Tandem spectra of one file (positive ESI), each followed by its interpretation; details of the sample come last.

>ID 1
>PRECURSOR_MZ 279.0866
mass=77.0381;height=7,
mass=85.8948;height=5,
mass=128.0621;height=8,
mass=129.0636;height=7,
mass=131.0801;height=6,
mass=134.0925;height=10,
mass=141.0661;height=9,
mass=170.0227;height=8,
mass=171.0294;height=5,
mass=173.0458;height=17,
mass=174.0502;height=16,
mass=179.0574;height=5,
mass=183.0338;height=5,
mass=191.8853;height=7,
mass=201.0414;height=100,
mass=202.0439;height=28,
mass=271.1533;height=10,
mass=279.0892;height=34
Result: Probably not a sample metabolite as such: iron adduct ion, FeC14H23S+. (p = 0.65). RT 546 s. Collision energy 15.

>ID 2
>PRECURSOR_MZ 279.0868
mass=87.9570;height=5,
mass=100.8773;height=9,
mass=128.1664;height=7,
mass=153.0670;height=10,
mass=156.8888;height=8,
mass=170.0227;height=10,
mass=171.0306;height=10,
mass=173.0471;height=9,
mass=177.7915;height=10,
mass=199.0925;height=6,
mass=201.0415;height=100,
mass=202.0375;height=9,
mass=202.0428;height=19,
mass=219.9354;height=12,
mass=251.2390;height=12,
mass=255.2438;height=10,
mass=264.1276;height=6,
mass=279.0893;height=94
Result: Neutral losses: C6H6 to 201.0415. Formula candidates: C15H11N4O2+, score 0.20. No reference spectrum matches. RT 547 s. Collision energy 15.

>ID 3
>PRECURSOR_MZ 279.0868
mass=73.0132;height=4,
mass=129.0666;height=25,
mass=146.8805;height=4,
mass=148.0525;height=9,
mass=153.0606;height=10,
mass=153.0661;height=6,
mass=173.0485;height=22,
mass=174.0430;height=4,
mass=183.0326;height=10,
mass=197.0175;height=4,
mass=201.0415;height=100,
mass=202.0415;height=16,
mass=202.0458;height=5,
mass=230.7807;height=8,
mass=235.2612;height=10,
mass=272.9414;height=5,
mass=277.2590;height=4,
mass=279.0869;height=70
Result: Probably not a sample metabolite as such: iron adduct ion, FeC14H23S+. (p = 0.65). RT 523 s. Collision energy 15.

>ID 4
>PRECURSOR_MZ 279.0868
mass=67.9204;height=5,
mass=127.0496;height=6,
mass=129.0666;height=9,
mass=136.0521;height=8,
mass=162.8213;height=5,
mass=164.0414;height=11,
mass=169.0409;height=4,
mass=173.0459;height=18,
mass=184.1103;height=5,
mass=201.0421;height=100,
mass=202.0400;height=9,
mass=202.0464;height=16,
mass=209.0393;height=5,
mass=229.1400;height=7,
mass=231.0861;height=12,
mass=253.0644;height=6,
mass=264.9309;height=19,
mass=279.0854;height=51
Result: Formula: undetermined. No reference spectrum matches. RT 548 s. Collision energy 15.

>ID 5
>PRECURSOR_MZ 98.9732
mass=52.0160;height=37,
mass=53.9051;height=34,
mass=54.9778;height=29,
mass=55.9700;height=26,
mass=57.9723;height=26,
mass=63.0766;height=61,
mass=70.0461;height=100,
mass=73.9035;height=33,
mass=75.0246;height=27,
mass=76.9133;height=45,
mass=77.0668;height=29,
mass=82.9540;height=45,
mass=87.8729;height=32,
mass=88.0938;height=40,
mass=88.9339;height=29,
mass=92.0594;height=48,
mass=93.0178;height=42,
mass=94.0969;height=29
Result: Formula: undetermined. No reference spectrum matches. The spectrum may be mixed. RT 547 s. Collision energy 15.

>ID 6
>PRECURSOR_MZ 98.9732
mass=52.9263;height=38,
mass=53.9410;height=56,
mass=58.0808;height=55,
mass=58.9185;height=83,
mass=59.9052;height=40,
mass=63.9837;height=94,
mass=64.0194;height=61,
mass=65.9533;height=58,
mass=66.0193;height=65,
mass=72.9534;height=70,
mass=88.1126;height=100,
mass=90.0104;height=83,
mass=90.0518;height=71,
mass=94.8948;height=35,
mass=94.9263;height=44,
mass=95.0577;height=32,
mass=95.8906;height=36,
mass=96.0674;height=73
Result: Formula: undetermined. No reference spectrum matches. The spectrum may be mixed. RT 526 s. Collision energy 15.

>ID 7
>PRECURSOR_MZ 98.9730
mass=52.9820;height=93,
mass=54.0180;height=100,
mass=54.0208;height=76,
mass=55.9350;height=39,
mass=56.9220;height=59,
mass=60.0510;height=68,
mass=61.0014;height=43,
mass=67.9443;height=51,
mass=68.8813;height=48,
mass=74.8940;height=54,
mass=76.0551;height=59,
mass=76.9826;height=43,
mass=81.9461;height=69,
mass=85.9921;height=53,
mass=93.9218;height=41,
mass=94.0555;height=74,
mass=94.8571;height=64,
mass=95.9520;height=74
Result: Neutral losses: NH3 to 81.9461. Formula: undetermined. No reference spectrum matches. RT 525 s. Collision energy 15.

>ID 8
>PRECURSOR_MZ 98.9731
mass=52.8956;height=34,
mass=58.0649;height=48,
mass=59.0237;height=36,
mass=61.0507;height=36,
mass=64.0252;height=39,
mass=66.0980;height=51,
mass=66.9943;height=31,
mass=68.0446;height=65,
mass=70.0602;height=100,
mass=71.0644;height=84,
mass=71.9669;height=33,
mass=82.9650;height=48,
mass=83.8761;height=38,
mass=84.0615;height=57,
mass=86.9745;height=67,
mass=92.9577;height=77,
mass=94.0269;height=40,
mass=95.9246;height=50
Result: Formula: undetermined. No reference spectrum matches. The spectrum may be mixed. RT 528 s. Collision energy 15.

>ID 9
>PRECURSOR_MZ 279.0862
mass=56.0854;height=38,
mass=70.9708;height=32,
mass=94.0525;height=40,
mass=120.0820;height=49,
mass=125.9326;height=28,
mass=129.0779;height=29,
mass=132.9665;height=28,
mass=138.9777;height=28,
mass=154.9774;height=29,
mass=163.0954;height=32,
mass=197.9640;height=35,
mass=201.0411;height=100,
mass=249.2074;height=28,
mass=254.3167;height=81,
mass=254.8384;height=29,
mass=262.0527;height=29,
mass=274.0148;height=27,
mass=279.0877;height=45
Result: Neutral losses: C6H6 to 201.0411. Formula: undetermined. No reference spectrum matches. RT 540 s. Collision energy 15.

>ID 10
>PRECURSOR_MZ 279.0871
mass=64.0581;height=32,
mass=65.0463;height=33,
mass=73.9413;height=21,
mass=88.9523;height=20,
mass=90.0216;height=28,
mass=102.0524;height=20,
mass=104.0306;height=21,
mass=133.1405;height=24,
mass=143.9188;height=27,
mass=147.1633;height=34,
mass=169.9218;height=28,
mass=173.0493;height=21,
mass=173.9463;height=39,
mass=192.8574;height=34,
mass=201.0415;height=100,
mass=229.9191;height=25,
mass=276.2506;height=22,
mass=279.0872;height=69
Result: Neutral losses: C6H6 to 201.0415. Formula: undetermined. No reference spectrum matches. RT 543 s. Collision energy 15.

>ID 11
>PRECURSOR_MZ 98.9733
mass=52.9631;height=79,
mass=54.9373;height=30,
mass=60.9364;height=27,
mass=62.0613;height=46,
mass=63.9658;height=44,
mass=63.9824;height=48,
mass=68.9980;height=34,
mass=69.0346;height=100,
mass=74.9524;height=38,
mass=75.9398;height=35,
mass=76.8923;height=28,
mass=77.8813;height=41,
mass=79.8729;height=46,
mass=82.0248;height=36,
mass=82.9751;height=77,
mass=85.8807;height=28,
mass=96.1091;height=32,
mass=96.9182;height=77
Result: Formula: undetermined. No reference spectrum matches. The spectrum may be mixed. RT 545 s. Collision energy 15.

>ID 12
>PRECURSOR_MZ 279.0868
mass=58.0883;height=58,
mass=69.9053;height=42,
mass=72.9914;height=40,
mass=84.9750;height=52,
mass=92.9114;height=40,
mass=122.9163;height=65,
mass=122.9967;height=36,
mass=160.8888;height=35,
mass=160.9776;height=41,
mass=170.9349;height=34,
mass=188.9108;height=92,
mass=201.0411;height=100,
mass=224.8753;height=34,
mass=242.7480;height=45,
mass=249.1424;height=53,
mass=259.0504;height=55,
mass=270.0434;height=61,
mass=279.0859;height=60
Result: Neutral losses: C6H6 to 201.0411. Formula: undetermined. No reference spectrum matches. RT 523 s. Collision energy 15.

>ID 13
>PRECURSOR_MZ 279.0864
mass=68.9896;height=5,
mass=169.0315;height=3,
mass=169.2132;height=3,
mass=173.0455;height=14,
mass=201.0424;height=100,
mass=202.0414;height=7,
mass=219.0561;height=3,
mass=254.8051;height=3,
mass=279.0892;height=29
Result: Probably not a sample metabolite as such: iron adduct ion, FeC14H23S+. (p = 0.65). RT 530 s. Collision energy 15.

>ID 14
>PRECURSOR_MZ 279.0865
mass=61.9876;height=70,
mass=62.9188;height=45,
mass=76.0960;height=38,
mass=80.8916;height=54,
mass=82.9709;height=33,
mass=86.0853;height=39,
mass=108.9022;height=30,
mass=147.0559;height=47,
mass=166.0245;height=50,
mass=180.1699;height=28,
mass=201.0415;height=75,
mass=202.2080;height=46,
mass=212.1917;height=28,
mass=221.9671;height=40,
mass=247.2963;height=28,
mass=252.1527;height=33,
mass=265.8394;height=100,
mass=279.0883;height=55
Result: Neutral losses: C6H6 to 201.0415. Formula: undetermined. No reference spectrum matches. RT 537 s. Collision energy 15.

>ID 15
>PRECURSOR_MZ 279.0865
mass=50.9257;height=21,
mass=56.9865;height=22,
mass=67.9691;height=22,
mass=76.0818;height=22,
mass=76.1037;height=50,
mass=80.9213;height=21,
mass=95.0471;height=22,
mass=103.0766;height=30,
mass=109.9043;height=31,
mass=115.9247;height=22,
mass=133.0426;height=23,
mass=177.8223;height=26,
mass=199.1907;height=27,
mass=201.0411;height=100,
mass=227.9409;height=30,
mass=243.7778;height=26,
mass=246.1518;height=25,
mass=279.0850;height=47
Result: Neutral losses: C6H6 to 201.0411. Formula: undetermined. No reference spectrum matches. RT 530 s. Collision energy 15.

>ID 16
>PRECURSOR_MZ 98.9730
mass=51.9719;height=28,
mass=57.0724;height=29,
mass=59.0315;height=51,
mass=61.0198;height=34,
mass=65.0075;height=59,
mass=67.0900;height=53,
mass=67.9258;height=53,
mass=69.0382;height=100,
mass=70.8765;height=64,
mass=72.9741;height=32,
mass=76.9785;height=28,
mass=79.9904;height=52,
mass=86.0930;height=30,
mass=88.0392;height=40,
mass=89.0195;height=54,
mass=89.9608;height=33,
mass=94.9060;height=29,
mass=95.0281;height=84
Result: Formula: undetermined. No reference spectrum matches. The spectrum may be mixed. RT 522 s. Collision energy 15.

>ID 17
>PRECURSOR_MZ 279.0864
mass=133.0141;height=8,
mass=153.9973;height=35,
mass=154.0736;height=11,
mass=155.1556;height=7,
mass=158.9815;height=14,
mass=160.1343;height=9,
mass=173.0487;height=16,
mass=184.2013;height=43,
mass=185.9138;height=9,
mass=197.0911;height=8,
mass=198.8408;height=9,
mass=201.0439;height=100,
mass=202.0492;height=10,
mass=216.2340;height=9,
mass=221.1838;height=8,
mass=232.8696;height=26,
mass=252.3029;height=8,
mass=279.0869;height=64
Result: Formula: undetermined. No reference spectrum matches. RT 526 s. Collision energy 15.

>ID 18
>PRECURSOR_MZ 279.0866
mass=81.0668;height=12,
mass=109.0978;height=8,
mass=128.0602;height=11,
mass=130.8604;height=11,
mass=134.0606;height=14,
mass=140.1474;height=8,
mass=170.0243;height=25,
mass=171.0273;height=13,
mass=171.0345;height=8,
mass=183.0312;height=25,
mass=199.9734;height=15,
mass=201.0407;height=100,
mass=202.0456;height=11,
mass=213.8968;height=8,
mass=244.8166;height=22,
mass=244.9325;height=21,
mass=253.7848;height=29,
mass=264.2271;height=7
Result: Neutral losses: C6H6 to 201.0407. Formula: undetermined. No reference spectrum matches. RT 532 s. Collision energy 15.

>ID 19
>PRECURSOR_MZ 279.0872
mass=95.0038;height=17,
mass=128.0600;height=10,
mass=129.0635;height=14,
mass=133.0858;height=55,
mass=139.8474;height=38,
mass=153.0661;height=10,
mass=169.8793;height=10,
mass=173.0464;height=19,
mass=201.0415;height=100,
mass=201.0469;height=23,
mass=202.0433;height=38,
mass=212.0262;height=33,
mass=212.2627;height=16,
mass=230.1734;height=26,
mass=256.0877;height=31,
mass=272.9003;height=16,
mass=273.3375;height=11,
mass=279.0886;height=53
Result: Neutral losses: C6H6 to 201.0415. Formula: undetermined. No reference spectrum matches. RT 524 s. Collision energy 15.

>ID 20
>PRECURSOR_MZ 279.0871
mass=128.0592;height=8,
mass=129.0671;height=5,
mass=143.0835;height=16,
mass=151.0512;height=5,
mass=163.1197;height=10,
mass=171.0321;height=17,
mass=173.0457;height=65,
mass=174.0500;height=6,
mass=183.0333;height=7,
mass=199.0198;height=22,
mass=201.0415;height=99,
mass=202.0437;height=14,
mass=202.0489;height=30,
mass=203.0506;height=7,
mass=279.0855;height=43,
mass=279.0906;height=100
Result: Probably not a sample metabolite as such: iron adduct ion, FeC14H23S+. (p = 0.65). RT 545 s. Collision energy 15.

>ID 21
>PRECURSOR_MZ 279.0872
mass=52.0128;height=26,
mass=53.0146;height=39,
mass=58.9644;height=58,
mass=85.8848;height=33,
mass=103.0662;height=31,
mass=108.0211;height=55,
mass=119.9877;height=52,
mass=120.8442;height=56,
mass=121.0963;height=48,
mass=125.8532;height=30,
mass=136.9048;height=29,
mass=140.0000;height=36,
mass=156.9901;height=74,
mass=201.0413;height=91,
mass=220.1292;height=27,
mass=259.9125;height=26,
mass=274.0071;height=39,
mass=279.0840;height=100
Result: Neutral losses: C6H6 to 201.0413. Formula: undetermined. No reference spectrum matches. RT 524 s. Collision energy 15.

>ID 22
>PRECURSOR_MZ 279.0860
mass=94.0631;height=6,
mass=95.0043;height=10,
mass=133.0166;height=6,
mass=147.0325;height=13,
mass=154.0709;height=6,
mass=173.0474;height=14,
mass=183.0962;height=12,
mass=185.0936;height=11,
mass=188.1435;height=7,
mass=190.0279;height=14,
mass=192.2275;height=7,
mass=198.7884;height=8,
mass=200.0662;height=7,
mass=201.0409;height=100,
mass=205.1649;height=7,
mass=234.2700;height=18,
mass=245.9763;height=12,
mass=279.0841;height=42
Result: Neutral losses: C6H6 to 201.0409. Formula candidates: C6H21N2O6P2+, score 0.09. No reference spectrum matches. RT 539 s. Collision energy 15.

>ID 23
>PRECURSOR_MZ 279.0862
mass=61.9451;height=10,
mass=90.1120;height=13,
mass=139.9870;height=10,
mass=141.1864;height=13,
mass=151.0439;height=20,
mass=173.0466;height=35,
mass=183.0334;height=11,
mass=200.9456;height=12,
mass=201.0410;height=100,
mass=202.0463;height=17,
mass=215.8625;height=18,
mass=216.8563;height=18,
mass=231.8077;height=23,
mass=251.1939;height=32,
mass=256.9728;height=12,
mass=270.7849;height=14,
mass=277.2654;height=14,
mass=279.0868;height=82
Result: Neutral losses: C6H6 to 201.0410. Formula: undetermined. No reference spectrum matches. RT 540 s. Collision energy 15.

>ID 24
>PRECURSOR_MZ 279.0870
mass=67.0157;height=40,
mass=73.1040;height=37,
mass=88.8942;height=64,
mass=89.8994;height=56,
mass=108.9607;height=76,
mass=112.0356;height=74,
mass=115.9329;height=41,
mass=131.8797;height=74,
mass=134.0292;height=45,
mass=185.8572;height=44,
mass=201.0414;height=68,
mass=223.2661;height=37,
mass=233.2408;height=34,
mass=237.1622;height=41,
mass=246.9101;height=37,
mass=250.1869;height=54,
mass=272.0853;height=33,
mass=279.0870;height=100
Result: Neutral losses: C6H6 to 201.0414. Formula: undetermined. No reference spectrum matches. RT 522 s. Collision energy 15.

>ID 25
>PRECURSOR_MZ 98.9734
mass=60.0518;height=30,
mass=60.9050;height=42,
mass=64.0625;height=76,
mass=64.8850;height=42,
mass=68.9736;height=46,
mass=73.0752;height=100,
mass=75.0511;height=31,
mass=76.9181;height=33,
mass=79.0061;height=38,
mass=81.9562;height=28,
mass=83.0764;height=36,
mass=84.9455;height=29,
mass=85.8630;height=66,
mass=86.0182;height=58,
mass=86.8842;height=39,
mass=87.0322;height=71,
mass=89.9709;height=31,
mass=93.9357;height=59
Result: Formula: undetermined. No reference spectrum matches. The spectrum may be mixed. RT 524 s. Collision energy 15.

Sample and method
MS platform: Waters SYNAPT G2-S
